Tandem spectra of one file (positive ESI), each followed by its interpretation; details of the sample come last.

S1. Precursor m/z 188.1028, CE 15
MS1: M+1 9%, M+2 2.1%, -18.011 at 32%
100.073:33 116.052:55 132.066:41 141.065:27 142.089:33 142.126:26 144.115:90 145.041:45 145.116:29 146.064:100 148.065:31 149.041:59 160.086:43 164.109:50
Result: Ion formula C7H14N3O3+; adduct and structure open. Another ion of the same compound would help confirm this. Much of the strong signal is not assigned to this ion. Retention 50 s.

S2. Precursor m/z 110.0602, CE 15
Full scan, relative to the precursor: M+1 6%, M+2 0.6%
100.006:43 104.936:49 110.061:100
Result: Ion formula C6H8NO+; adduct and structure open. Possibly formed in the source. Retention 56 s.

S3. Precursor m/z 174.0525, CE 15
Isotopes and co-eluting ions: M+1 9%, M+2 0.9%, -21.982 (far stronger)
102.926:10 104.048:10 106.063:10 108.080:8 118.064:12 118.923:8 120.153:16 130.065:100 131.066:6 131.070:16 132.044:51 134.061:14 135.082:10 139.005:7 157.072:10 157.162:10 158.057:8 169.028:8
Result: Best ion formula, uncertain: C8H9NNaO2+. Retention 57 s.

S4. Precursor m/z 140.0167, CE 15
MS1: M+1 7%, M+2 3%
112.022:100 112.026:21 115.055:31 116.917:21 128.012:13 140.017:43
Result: Best ion formula, uncertain: C6H6NOS+. Estimated probability 0.52. Retention 64 s.
Peaks: 140.017: C6H6NOS+ (precursor); 112.022: C5H6NS+ (loss of CO)

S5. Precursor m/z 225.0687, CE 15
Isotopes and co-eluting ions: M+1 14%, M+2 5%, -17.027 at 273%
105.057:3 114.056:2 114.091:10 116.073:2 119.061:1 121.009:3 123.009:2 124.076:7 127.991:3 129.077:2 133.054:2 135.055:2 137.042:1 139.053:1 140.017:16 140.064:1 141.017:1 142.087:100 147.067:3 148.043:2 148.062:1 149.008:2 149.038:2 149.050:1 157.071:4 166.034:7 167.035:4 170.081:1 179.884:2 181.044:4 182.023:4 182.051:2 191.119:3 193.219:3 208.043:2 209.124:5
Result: Ion formula C10H13N2O2S+; adduct and structure open. Another ion of the same compound would help confirm this. Retention 70 s.

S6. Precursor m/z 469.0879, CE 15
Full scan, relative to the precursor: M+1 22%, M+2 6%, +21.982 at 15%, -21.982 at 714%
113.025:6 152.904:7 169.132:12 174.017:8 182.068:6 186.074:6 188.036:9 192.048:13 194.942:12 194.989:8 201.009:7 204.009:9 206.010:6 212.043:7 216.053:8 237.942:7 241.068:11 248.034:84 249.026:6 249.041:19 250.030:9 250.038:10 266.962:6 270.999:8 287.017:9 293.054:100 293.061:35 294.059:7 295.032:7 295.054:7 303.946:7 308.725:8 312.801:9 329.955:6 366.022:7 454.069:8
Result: Ion C17H22N2NaO10S+, likely [M+Na]+ of C17H22N2O10S; structure open. Likely class: Carboxylic acids and derivatives. Another ion of the same compound would help confirm this. Estimated probability 0.86. Retention 87 s.
Peaks: 250.038: C8H12NO6S+; 216.053: C5H14NO6S+; 201.009: C8H6N2NaOS+; 186.074: C6H13NNaO4+

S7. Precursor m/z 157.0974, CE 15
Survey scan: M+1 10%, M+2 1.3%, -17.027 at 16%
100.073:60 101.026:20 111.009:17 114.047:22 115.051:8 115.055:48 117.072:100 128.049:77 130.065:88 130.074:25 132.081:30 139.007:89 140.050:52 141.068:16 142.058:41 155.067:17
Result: Best ion formula, uncertain: C7H13N2O2+. Possibly formed in the source. Much of the strong signal is not assigned to this ion. Retention 107 s.

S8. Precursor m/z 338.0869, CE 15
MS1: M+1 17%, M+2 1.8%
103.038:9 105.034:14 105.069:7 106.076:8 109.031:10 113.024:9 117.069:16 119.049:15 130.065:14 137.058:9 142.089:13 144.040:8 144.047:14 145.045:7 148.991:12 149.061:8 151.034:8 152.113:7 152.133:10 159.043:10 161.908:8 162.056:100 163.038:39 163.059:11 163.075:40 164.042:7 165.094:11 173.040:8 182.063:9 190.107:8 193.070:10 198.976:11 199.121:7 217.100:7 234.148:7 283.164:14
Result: Best ion formula, uncertain: C15H16NO8+. Estimated probability 0.58. Retention 128 s.
Peaks: 163.075: C10H11O2+; 163.038: C9H7O3+; 162.056: C9H8NO2+; 159.043: C10H7O2+; 130.065: C9H8N+; 119.049: C8H7O+; 117.069: C9H9+; 113.024: C5H5O3+; 105.069: C8H9+; 105.034: C7H5O+; 103.038: C4H7O3+

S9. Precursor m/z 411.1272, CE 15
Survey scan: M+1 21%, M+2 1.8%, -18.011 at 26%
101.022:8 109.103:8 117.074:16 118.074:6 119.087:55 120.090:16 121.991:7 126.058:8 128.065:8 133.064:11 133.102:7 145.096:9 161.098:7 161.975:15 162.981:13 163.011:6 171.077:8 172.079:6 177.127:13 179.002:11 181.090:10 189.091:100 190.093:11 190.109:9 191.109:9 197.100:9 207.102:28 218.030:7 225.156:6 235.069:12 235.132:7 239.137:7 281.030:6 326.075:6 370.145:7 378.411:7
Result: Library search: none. Formula: undetermined. Low-mass fragments fit 145.096 C6H13N2O2+, 133.102 C10H13+. Retention 161 s.

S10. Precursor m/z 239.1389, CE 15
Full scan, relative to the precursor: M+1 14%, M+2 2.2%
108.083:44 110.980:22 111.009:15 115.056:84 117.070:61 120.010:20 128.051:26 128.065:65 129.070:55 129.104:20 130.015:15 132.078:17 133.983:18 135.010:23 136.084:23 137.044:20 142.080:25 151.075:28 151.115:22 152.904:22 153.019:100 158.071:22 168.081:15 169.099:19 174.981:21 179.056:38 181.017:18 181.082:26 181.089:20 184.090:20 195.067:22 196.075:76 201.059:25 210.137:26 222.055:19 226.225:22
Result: Best ion formula, uncertain: C12H19N2O3+. Another ion of the same compound would help confirm this. Much of the strong signal is not assigned to this ion. Retention 166 s.

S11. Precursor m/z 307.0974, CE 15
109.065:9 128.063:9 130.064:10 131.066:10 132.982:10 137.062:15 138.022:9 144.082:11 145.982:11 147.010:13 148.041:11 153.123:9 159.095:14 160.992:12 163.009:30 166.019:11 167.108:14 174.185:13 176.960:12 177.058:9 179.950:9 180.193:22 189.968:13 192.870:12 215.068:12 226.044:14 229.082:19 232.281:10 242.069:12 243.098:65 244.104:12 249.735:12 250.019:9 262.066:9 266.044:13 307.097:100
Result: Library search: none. Formula: undetermined. Low-mass fragments fit 144.082 C10H10N+. The spectrum may be mixed. Retention 172 s.

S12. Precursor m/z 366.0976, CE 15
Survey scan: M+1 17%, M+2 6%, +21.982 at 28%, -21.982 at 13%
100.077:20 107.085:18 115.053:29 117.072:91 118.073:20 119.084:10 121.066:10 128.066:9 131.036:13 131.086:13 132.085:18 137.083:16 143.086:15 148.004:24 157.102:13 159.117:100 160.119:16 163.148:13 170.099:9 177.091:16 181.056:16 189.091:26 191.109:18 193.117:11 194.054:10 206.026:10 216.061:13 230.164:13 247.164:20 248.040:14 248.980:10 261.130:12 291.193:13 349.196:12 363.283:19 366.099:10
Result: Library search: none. Formula: undetermined. Low-mass fragments fit 163.148 C12H19+, 159.117 C12H15+, 157.102 C12H13+, 143.086 C11H11+, 131.086 C10H11+. Retention 180 s.

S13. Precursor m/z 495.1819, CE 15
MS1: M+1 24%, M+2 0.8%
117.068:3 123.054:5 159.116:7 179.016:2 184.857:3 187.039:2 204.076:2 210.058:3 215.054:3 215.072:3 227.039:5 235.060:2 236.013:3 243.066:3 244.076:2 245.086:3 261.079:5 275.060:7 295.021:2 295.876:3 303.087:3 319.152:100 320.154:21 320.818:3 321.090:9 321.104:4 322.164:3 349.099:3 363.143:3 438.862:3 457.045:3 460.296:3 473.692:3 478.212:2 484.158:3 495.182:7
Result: Best ion formula, uncertain: C22H32NaO11+. Another ion of the same compound would help confirm this. Estimated probability 0.51. Retention 217 s.
Peaks: 495.182: C22H32NaO11+ (precursor); 319.152: C16H24NaO5+; 275.060: C7H15O11+; 227.039: C6H11O9+; 159.116: C12H15+

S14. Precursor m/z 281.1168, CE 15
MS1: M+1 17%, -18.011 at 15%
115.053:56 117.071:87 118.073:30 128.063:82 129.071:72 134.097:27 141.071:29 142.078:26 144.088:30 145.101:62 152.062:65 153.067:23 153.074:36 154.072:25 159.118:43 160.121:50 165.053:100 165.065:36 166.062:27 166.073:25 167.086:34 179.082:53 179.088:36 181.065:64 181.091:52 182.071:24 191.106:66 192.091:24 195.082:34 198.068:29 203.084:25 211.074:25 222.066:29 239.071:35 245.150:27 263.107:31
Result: Best ion formula, uncertain: C18H17O3+. Estimated probability 0.60. Retention 226 s.
Ranked candidates for C18H16O3 [M+H]+: 6-acetyl-3-(furan-2-yl)-5-phenylcyclohex-2-en-1-one, CC(=O)C1C(=O)C=C(c2ccco2)CC1c1ccccc1: 0.19; something else: 0.81
Peaks: 263.107: C18H15O2+ (loss of H2O); 239.071: C15H11O3+ (loss of C3H6); 211.074: C14H11O2+ (loss of C4H6O); 195.082: C14H11O+ (loss of C4H6O2); 181.065: C13H9O+; 167.086: C13H11+; 165.053: C9H9O3+; 145.101: C11H13+; 141.071: C11H9+; 129.071: C10H9+; 117.071: C9H9+; 115.053: C9H7+

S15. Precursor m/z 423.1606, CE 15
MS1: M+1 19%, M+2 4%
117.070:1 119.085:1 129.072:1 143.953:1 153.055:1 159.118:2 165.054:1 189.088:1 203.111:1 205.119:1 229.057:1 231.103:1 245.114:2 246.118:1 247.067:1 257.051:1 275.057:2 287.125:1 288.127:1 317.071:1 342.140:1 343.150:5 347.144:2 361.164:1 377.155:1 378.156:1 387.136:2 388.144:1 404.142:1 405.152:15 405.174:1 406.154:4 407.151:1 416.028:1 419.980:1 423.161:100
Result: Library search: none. Formula candidates: C20H27N2O6S+, score 0.12. Mass differences fit H2O to 405.152. Low-mass fragments fit 159.118 C12H15+, 117.070 C9H9+. Retention 228 s.

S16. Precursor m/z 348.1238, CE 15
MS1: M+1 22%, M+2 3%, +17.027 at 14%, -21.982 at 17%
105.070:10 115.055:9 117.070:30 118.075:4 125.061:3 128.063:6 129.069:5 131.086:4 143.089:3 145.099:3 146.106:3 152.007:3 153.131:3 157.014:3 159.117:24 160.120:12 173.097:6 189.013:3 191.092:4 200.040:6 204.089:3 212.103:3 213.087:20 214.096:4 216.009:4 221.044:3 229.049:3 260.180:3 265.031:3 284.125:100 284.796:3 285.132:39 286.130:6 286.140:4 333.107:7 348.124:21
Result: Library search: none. Formula: undetermined. Low-mass fragments fit 159.117 C12H15+, 117.070 C9H9+, 115.055 C9H7+, 105.070 C8H9+. Retention 229 s.

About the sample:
Instrument: Waters SYNAPT G2-S
